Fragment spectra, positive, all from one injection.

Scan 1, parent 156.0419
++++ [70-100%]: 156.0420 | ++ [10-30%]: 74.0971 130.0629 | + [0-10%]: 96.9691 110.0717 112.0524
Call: Mass differences fit C3H9N to 96.9691. No confident formula. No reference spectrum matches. Collision energy 27.5.

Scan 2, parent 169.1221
++++ [70-100%]: 109.1015 [C8H13+] 111.0807 [C7H11O+] 127.1118 [C8H15O+] | ++ [10-30%]: 67.0550 [C5H7+] | + [0-10%]: 55.0550 57.0707 [C4H9+] 69.0342 69.0706 [C5H9+] 71.0500 [C4H7O+] 81.0339 81.0704 [C6H9+] 83.0862 [C6H11+] 91.0546 93.0703 [C7H9+] 95.0495 95.0862 107.0856 109.0287 109.0653 110.1049 111.0079 112.0843 123.1170 126.0313 128.1152 141.0548 141.0691 151.1115 155.0336 169.1222 [C10H17O2+ (precursor)]
Call: Ion C10H17O2+, likely [M+H]+ of C10H16O2; structure open. Collision energy 27.5.
Ranked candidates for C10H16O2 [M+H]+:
  0.05 2-methyl-2-(2-oxopropyl)cyclohexan-1-one, CC(=O)CC1(C)CCCCC1=O
  0.04 4,5-dimethyloct-4-ene-2,7-dione, CC(=O)CC(C)=C(C)CC(C)=O
  0.04 1-(2,5-dimethyl-3,4-dihydropyran-2-yl)propan-2-one, CC(=O)CC1(C)CCC(C)=CO1
  0.03 4-methylnon-3-ene-2,8-dione, CC(=O)C=C(C)CCCC(C)=O
  0.84 none of these

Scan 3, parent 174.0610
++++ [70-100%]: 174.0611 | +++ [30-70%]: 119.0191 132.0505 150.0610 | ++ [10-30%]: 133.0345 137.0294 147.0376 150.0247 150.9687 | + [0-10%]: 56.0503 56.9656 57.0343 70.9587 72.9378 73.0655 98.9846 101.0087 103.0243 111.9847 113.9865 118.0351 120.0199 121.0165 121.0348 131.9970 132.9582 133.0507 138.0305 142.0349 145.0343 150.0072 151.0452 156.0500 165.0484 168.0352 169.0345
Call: Mass differences fit H2O to 156.0500, C2H2O to 132.0505. No confident formula. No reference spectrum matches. Collision energy 27.5.

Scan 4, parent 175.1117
++++ [70-100%]: 57.0343 [C3H5O+] 98.9846 | +++ [30-70%]: 119.0857 [C9H11+] 175.1116 [C12H15O+ (precursor)] | ++ [10-30%]: 91.0547 [C7H7+] 105.0702 [C8H9+] 133.1011 [C10H13+] | + [0-10%]: 55.0549 56.9656 67.0548 69.0342 69.0707 [C5H9+] 70.0658 79.0547 81.0705 [C6H9+] 93.0704 [C7H9+] 95.0859 97.0287 107.0861 116.9947 117.0701 [C9H9+] 120.0890 121.0648 129.0700 [C10H9+] 131.0858 [C10H11+] 133.0649 142.0778 145.1007 147.0440 147.0800 [C10H11O+] 147.1166 [C11H15+] 151.9396 157.1012 [C12H13+] 160.0880
Call: Composition C12H15O+; not identified further. Collision energy 27.5.

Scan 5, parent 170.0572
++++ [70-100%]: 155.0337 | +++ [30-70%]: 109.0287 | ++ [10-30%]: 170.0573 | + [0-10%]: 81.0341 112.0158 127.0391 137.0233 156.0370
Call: By mass alone: 127.0391 C6H7O3+, 109.0287 C6H5O2+, 81.0341 C5H5O+. No confident formula. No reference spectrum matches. Collision energy 27.5.

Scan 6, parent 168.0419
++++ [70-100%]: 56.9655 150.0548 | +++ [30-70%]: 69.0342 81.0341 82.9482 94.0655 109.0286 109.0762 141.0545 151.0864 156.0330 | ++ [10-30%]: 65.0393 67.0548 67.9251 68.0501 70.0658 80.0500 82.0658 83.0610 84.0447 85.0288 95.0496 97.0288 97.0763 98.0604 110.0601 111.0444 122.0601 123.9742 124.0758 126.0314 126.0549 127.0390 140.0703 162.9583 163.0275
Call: Mass differences fit C2H2O to 126.0314, H3PO4 to 70.0658. By mass alone: 127.0390 C6H7O3+, 111.0444 C6H7O2+, 109.0286 C6H5O2+, 97.0288 C5H5O2+, 95.0496 C6H7O+, 85.0288 C4H5O2+, 84.0447 C4H6NO+, 80.0500 C5H6N+, 68.0501 C4H6N+. No confident formula. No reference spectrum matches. Collision energy 27.5.

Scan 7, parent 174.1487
++++ [70-100%]: 98.9846 118.0864 [C5H12NO2+] 174.1488 [C9H20NO2+ (precursor)] | +++ [30-70%]: 57.0707 [C4H9+] 62.0244 [CH4NO2+] | ++ [10-30%]: 91.0546 [C7H7+] 119.0854 133.1011 | + [0-10%]: 55.0550 57.0343 [C3H5O+] 68.0500 [C4H6N+] 69.0341 70.0658 [C4H8N+] 84.0530 88.0397 [C3H6NO2+] 92.9002 96.0449 97.0288 100.0759 105.0700 114.0551 115.0391 116.9948 117.0702 118.0657 128.0706 129.0698 131.0853 132.0804 132.0892 133.0647 144.0806 146.0597 147.0442 151.9399 157.1011
Call: Best ion formula, uncertain: C9H20NO2+. This spectrum alone may not be enough to confirm it. Collision energy 27.5.

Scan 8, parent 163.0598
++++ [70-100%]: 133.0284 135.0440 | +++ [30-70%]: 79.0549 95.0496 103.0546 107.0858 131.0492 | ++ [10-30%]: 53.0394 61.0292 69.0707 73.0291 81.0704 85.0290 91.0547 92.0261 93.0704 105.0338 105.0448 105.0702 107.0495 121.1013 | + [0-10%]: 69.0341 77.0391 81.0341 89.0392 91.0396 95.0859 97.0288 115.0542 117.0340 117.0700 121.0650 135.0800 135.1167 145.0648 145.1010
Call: Best ion formula, uncertain: C6H11O5+. Collision energy 27.5.

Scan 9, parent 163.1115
++++ [70-100%]: 135.0440 | +++ [30-70%]: 79.0549 [C6H7+] 89.0391 [C7H5+] 93.0704 [C7H9+] 107.0495 [C7H7O+] 107.0858 [C8H11+] 117.0337 145.0284 145.1012 [C11H13+] 163.1115 [C11H15O+ (precursor)] | ++ [10-30%]: 55.0187 [C3H3O+] 67.0550 [C5H7+] 81.0705 [C6H9+] 91.0547 [C7H7+] 95.0496 [C6H7O+] 95.0859 [C7H11+] 103.0545 [C8H7+] 105.0702 [C8H9+] 117.0700 [C9H9+] 119.0856 [C9H11+] 121.0648 [C8H9O+] 121.1013 [C9H13+] 133.0286 135.0804 [C9H11O+] 135.1168 [C10H15+] | + [0-10%]: 53.0394 [C4H5+] 55.0551 [C4H7+] 69.0342 [C4H5O+] 69.0704 [C5H9+] 81.0341 [C5H5O+] 105.0340 [C7H5O+] 105.0450 115.0545 [C9H7+] 130.0777 131.0492 148.0518
Call: Composition C11H15O+; not identified further. Collision energy 27.5.

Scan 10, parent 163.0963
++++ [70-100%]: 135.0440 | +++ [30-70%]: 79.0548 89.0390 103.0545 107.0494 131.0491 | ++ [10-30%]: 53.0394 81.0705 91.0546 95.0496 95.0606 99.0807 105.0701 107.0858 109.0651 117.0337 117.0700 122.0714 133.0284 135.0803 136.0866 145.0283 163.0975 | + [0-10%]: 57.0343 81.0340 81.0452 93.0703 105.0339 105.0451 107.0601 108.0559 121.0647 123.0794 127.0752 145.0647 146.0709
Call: Ion C7H15O4+, likely [M+H]+ of C7H14O4; structure open. Collision energy 27.5.

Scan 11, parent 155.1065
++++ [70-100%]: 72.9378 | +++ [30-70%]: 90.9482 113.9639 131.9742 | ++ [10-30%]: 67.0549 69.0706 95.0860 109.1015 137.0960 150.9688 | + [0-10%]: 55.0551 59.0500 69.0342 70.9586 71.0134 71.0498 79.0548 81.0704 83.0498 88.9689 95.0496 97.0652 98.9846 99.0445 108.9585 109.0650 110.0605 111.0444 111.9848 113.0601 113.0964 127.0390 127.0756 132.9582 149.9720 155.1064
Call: Ion C9H15O2+, likely [M+H]+ of C9H14O2; structure open. Some main peaks are unassigned, so the spectrum may be mixed. Collision energy 27.5.

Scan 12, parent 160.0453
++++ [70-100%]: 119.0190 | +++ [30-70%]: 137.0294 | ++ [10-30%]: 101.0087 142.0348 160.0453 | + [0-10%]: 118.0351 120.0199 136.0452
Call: Likely magnesium adduct ion: MgC4H10NO4+. Collision energy 27.5.

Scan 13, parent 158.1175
++++ [70-100%]: 60.0452 [C2H6NO+] 81.0705 [C6H9+] 98.0968 [C6H12N+] 99.0808 [C6H11O+] | +++ [30-70%]: 70.0658 [C4H8N+] 98.9757 116.9724 116.9860 134.9965 158.1173 [C8H16NO2+ (precursor)] | ++ [10-30%]: 55.0550 [C4H7+] 56.0503 [C3H6N+] 56.9656 57.0343 [C3H5O+] 57.9356 59.0611 69.0706 [C5H9+] 74.0607 [C3H8NO+] 79.0549 [C6H7+] 83.0609 84.0449 [C4H6NO+] 86.0969 [C5H12N+] 87.0558 99.0557 112.0759 [C6H10NO+] 116.1071 [C6H14NO+] 128.1070 [C7H14NO+] 140.1067 [C8H14NO+] 141.0180 152.9692 153.0071 | + [0-10%]: 58.0659 [C3H8N+] 76.9336 102.0918 [C5H12NO+] 116.0707 [C5H10NO2+] 130.0650
Call: Ion C8H16NO2+, likely [M+H]+ of C8H15NO2; structure open. Collision energy 27.5.

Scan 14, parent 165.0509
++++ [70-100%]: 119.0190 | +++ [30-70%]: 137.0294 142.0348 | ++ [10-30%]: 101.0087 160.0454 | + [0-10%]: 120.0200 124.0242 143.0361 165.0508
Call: Likely magnesium adduct ion: MgC6H9N2O2+. Collision energy 27.5.

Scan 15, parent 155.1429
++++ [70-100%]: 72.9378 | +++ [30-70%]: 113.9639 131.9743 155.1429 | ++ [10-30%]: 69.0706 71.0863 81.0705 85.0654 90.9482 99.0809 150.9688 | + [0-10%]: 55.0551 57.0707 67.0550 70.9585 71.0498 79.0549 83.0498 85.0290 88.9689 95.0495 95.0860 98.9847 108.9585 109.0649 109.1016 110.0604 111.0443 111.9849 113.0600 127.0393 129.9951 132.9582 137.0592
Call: Ion C10H19O+, likely [M+H]+ of C10H18O; structure open. Some main peaks are unassigned, so the spectrum may be mixed. Collision energy 27.5.

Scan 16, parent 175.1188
++++ [70-100%]: 70.0658 [C4H8N+] | +++ [30-70%]: 60.0564 98.9845 | ++ [10-30%]: 116.0707 [C5H10NO2+] 119.0190 130.0974 [C5H12N3O+] 133.0344 175.1194 [C6H15N4O2+ (precursor)] | + [0-10%]: 55.0186 56.9655 57.0343 [C3H5O+] 61.0292 69.0342 [C4H5O+] 71.0498 72.0814 [C4H10N+] 73.0290 85.0288 [C4H5O2+] 91.0546 97.0285 101.0088 103.0244 105.0700 112.0872 [C5H10N3+] 114.0917 119.0857 120.0195 121.0165 121.0347 131.0191 132.1019 137.0293 145.0343 151.0449 157.0351 158.0923 [C6H12N3O2+] 161.0295
Call: [M+H]+ of C6H14N4O2, probably Arginine, NC(N)=NCCCC(N)C(=O)O. Class: Carboxylic acids and derivatives. Collision energy 27.5.
Ranked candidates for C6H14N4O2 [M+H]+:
  0.82 Arginine, NC(N)=NCCCC(N)C(=O)O
  0.18 none of these

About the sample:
Study organism: Oenanthe javanica
Instrument: Q Exactive
Title: Reference metabolome of Oenanthe javanica, several tissues, redundant spectra removed
